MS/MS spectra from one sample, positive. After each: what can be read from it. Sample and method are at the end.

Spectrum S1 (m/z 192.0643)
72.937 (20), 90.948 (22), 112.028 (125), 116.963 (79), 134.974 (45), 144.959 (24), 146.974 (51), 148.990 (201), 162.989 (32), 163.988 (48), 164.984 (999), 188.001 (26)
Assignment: Tentative composition C10H10NO3+. May be an in-source fragment. Much of the strong signal is not assigned to this ion. Elutes at 1.3 min.

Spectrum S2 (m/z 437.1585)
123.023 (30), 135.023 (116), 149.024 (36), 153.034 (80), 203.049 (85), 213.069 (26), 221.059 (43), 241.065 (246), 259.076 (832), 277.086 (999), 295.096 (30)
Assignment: Candidate ion formulas, none certain: C25H25O7+ (86% of fragment height); C26H21N4O3+ (83% of fragment height). Top candidate: [M+H]+ of C25H24O7. Under C25H25O7+: fragments: 277.086 C18H13O3+, 259.076 C18H11O2+, 221.059 C15H9O2+. Elutes at 1.3 min.

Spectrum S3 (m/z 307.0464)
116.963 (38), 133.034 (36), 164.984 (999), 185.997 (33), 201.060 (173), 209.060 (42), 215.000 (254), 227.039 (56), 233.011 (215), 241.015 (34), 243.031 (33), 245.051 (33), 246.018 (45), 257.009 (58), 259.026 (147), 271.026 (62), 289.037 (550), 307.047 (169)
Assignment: Neutral losses: H2O to 289.037. Candidate ion formulas, none certain: C13H12N2O5P+ (77% of fragment height); C14H12ClN2O4+ (71% of fragment height). Top candidate: [M+H]+ of C13H11N2O5P. Under C13H12N2O5P+: fragments: 289.037 C13H10N2O4P+, 271.026 C13H8N2O3P+, 259.026 C12H8N2O3P+, 233.011 C10H6N2O3P+. Elutes at 1.3 min.

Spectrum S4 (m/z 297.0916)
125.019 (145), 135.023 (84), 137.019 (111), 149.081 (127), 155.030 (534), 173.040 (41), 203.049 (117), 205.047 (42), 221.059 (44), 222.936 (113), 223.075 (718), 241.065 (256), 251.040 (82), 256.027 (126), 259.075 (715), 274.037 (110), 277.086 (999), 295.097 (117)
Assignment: Neutral losses: HF to 277.086. Elutes at 1.4 min.

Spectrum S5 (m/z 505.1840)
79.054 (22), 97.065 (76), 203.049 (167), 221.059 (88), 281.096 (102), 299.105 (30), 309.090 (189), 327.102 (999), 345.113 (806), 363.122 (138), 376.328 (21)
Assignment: Candidate ion formulas, none certain: C29H29O8+ (76% of fragment height). Top candidate: [M+H]+ of C29H28O8. Under C29H29O8+: main product ions: 363.122 C22H19O5+, 345.113 C22H17O4+, 327.102 C22H15O3+, 309.090 C22H13O2+, 281.096 C21H13O+, 221.059 C15H9O2+, 97.065 C6H9O+. Elutes at 1.4 min.

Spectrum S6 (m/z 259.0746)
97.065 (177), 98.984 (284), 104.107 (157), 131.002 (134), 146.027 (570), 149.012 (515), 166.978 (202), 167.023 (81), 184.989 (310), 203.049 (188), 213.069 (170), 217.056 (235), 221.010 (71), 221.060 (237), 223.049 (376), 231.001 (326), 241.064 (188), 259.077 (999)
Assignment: Neutral losses: H2O to 241.064, CH2O2 to 213.069. Fragments with one fitting formula: 97.065 C6H9O+. Elutes at 1.5 min.

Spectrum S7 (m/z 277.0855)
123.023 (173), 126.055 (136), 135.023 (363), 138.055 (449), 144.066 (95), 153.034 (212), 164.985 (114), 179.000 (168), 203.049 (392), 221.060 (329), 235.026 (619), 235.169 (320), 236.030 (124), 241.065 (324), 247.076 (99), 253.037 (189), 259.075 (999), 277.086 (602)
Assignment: Neutral losses: H2O to 259.075, 2 H2O to 241.065. Fragments with one fitting formula: 144.066 C6H10NO3+, 138.055 C7H8NO2+, 126.055 C6H8NO2+. Elutes at 1.5 min.

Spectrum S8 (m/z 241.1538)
57.034 (138, C3H5O+), 69.070 (10, C5H9+), 75.044 (189, C3H7O2+), 87.044 (27, C4H7O2+), 93.055 (20, C3H9O3+), 101.060 (12, C5H9O2+), 131.070 (92, C6H11O3+), 149.081 (45), 164.985 (27), 191.000 (65), 200.974 (11), 203.000 (27), 205.016 (71), 208.996 (21), 221.011 (120), 221.087 (23), 223.026 (11), 241.154 (999, C12H21N2O3+ (precursor))
Assignment: Tentative composition C12H21N2O3+. The call may need more than this one scan. Elutes at 1.6 min.

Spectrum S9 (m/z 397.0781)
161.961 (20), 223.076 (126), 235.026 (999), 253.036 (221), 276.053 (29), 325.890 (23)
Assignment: Neutral losses: C6H10O5 to 235.026. Candidate ion formulas, none certain: C17H18ClN2O7+ (80% of fragment height). Elutes at 1.8 min.

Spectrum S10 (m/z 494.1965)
72.926 (42), 84.044 (89, C4H6NO+), 102.055 (120, C4H8NO2+), 113.051 (58), 116.071 (106, C5H10NO2+), 126.055 (427, C6H8NO2+), 130.050 (76, C5H8NO3+), 138.055 (999, C7H8NO2+), 144.066 (348, C6H10NO3+), 148.060 (960, C5H10NO4+), 168.065 (270, C8H10NO3+), 186.076 (247, C8H12NO4+), 189.241 (55), 301.139 (107, C13H21N2O6+)
Assignment: Tentatively CC(=O)NC1C(O)OC(CO)C(O)C1OC(C)C(=O)NC(C)C(=O)NC(CCC(=O)O)C(=O)O or a related isomer (C19H31N3O12, [M+H]+). Elutes at 2.2 min.
Structure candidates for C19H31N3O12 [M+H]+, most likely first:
  CC(=O)NC1C(O)OC(CO)C(O)C1OC(C)C(=O)NC(C)C(=O)NC(CCC(=O)O)C(=O)O 0.58
  something else 0.42

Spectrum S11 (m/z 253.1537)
69.034 (344, C4H5O+), 72.081 (481, C4H10N+ (*CCCCN)), 81.070 (91, C6H9+), 89.107 (41, C4H13N2+ (*NCCCCN)), 104.107 (85, C5H14NO+), 123.044 (116, C7H7O2+ (*Cc1ccc(O)c(O)c1)), 136.062 (70), 161.030 (51), 163.039 (42), 164.042 (74), 165.055 (139, C9H9O3+ (*C(=O)CCc1ccc(O)c(O)c1)), 236.128 (999, C13H18NO3+), 253.155 (298, C13H21N2O3+ (precursor))
Assignment: [M+H]+ of C13H20N2O3, probably N-(4-aminobutyl)-3-(3,4-dihydroxyphenyl)propanimidic acid, NCCCCNC(=O)CCc1ccc(O)c(O)c1. Elutes at 2.2 min.
Structure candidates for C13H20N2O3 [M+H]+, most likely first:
  N-(4-aminobutyl)-3-(3,4-dihydroxyphenyl)propanimidic acid, NCCCCNC(=O)CCc1ccc(O)c(O)c1 0.74
  something else 0.26

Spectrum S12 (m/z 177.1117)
57.034 (863, C3H5O+), 59.049 (557, C3H7O+), 71.049 (999, C4H7O+), 75.044 (353, C3H7O2+), 85.065 (447, C5H9O+), 87.044 (372, C4H7O2+), 89.060 (506, C4H9O2+), 106.992 (172), 123.023 (188), 125.003 (333), 125.019 (221), 128.951 (136), 131.002 (330), 131.070 (337, C6H11O3+), 135.023 (228), 149.012 (969), 155.030 (312), 167.023 (224)
Assignment: Tentative composition C8H17O4+. Elutes at 2.4 min.

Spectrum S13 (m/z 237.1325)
59.049 (31), 89.060 (999, C4H9O2+), 105.033 (31), 133.086 (288, C6H13O3+), 149.961 (43), 151.977 (33), 163.075 (29), 163.977 (34), 164.984 (45), 177.112 (27), 177.992 (204), 178.995 (45)
Assignment: C10H21O6+; most likely C10H20O6 as [M+H]+. No structure assigned. Elutes at 2.6 min.
Structure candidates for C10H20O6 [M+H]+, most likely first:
  OCCOC=COCCOCCOCCO 0.13
  something else 0.87

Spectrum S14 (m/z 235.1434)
72.081 (101, C4H10N+ (*CCCCN)), 89.107 (127, C4H13N2+ (*NCCCCN)), 115.086 (22), 147.044 (999, C9H7O2+ coumaroyl acylium), 218.117 (222, C13H16NO2+), 235.144 (105, C13H19N2O2+ (precursor))
Assignment: [M+H]+ of C13H18N2O2, probably Coumaroyl putrescin, NCCCCNC(=O)C=Cc1ccc(O)cc1. Class: Cinnamic acids and derivatives. Elutes at 2.6 min.
Structure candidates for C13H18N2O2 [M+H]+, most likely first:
  Coumaroyl putrescin, NCCCCNC(=O)C=Cc1ccc(O)cc1 0.90
  something else 0.10

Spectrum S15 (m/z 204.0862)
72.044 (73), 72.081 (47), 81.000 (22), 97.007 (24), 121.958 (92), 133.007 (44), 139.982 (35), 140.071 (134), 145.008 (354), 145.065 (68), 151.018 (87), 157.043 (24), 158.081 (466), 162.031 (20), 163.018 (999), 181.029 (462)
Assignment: Neutral losses: CH2O2 to 158.081, CH2O2 + H2O to 140.071. Fragments with one fitting formula: 158.081 C7H12NO3+, 140.071 C7H10NO2+, 72.044 C3H6NO+. Elutes at 2.7 min.

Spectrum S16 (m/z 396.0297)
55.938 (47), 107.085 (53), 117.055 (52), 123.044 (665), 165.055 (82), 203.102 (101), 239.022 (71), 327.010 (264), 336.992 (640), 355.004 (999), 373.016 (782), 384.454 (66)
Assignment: Fragments with one fitting formula: 123.044 C7H7O2+, 117.055 C5H9O3+, 107.085 C8H11+. Elutes at 2.8 min.

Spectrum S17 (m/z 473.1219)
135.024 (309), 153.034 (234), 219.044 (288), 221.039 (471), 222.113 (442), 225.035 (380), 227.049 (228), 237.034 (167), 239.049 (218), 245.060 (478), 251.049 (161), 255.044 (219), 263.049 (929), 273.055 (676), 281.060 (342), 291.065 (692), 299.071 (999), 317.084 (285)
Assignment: Not annotated. Elutes at 2.8 min.

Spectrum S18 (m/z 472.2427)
72.081 (60, C4H10N+), 123.045 (20), 163.039 (221, C9H7O3+), 164.043 (33), 165.055 (30), 220.097 (216, C12H14NO3+), 221.100 (99), 222.112 (999, C12H16NO3+), 234.112 (143, C13H16NO3+), 239.139 (51, C12H19N2O3+), 293.186 (177, C16H25N2O3+), 308.197 (44, C16H26N3O3+), 309.200 (79), 310.212 (254, C16H28N3O3+), 455.217 (36), 472.244 (444, C25H34N3O6+ (precursor))
Assignment: [M+H]+ of C25H33N3O6; best candidate, uncertain: O=C(C=Cc1ccc(O)c(O)c1)NCCCCNCCCNC(=O)CCc1ccc(O)c(O)c1. Class: Phenols. Elutes at 3.0 min.
Structure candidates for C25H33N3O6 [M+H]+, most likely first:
  O=C(C=Cc1ccc(O)c(O)c1)NCCCCNCCCNC(=O)CCc1ccc(O)c(O)c1 0.55
  something else 0.45

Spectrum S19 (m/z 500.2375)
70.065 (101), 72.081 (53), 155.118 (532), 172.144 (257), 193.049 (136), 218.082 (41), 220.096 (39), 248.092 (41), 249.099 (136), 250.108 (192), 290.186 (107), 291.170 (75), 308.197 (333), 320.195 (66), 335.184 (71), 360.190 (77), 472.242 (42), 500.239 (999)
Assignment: Candidate ion formulas, none certain: C26H34N3O7+ (100% of fragment height). Top candidate: [M+H]+ of C26H33N3O7. Under C26H34N3O7+: peaks explained: 472.242 C25H34N3O6+, 360.190 C19H26N3O4+, 308.197 C16H26N3O3+, 291.170 C16H23N2O3+, 290.186 C16H24N3O2+, 250.108 C13H16NO4+, 248.092 C13H14NO4+, 220.096 C12H14NO3+, 218.082 C12H12NO3+, 193.049 C10H9O4+, 172.144 C8H18N3O+, 155.118 C8H15N2O+, 72.081 C4H10N+, 70.065 C4H8N+. Elutes at 3.0 min.

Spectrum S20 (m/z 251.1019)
70.029 (28), 87.055 (269, C3H7N2O+), 88.039 (453, C3H6NO2+), 91.054 (999, C7H7+), 115.087 (32), 116.034 (56, C4H6NO3+), 133.061 (469, C4H9N2O3+), 136.076 (104, C8H10NO+), 206.082 (43, C11H12NO3+), 234.076 (192, C12H12NO4+)
Assignment: [M+H]+ of C12H14N2O4; best candidate, uncertain: 4-amino-4-oxo-2-[(2-phenylacetyl)amino]butanoic acid, NC(=O)CC(NC(=O)Cc1ccccc1)C(=O)O. Elutes at 3.0 min.
Structure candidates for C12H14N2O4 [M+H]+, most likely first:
  4-amino-4-oxo-2-[(2-phenylacetyl)amino]butanoic acid, NC(=O)CC(NC(=O)Cc1ccccc1)C(=O)O 0.65
  something else 0.35

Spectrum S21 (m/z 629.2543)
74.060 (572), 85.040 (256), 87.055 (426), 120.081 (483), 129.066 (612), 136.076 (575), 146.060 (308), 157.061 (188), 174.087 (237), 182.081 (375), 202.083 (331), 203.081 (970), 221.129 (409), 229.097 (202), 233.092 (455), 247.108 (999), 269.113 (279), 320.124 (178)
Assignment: Fragments with one fitting formula: 174.087 C6H12N3O3+, 157.061 C6H9N2O3+, 136.076 C8H10NO+, 129.066 C5H9N2O2+, 120.081 C8H10N+, 87.055 C3H7N2O+, 85.040 C3H5N2O+, 74.060 C3H8NO+. Commonly read as 136.076 (tyrosine immonium), 120.081 (phenylalanine immonium), though other structures fit. Candidate ion formulas, none certain: C29H37N6O10+ (100% of fragment height). Elutes at 3.1 min.

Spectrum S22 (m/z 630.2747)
74.060 (999, C3H8NO+), 85.040 (212, C3H5N2O+), 120.081 (354, C8H10N+), 129.066 (338, C5H9N2O2+), 136.076 (401, C8H10NO+), 146.060 (177, C9H8NO+), 165.055 (212, C9H9O3+), 175.108 (168, C7H15N2O3+), 182.081 (664, C9H12NO3+), 202.085 (146), 203.081 (502, C11H11N2O2+), 203.102 (185, C8H15N2O4+), 219.113 (147, C12H15N2O2+), 221.128 (272, C12H17N2O2+), 229.097 (137, C13H13N2O2+), 247.108 (854, C13H15N2O3+), 283.129 (301, C13H19N2O5+), 348.155 (184, C17H22N3O5+)
Assignment: Tentative composition C30H40N5O10+. Elutes at 3.1 min.

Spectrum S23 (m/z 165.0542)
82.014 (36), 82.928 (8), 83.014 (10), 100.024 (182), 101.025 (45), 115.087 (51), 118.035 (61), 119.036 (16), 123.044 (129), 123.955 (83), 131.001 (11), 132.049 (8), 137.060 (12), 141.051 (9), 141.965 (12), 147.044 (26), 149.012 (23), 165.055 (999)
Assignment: Tentative composition C9H9O3+. May be an in-source fragment. Elutes at 3.2 min.

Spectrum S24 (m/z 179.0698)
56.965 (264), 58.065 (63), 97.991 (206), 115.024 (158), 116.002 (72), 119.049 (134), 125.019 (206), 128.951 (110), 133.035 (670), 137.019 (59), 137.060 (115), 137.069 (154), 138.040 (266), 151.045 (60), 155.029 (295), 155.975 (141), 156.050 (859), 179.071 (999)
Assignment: Ion formula C10H11O3+; adduct and structure open. A better scan would help confirm this. Much of the strong signal is not assigned to this ion. Elutes at 3.2 min.

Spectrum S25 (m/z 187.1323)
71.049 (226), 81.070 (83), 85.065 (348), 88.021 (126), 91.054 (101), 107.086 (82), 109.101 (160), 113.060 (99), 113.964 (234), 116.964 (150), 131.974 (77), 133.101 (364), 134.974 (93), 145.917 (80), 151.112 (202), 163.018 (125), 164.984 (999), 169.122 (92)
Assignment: Tentative composition C10H19O3+. Much of the strong signal is not assigned to this ion. Elutes at 3.2 min.

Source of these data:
Source: Ursus arctos
Acquired on: Q Exactive
Method: LC-MS/MS, Q Exactive, DDA
Extract: 50% methanol
Material: feces
Dataset: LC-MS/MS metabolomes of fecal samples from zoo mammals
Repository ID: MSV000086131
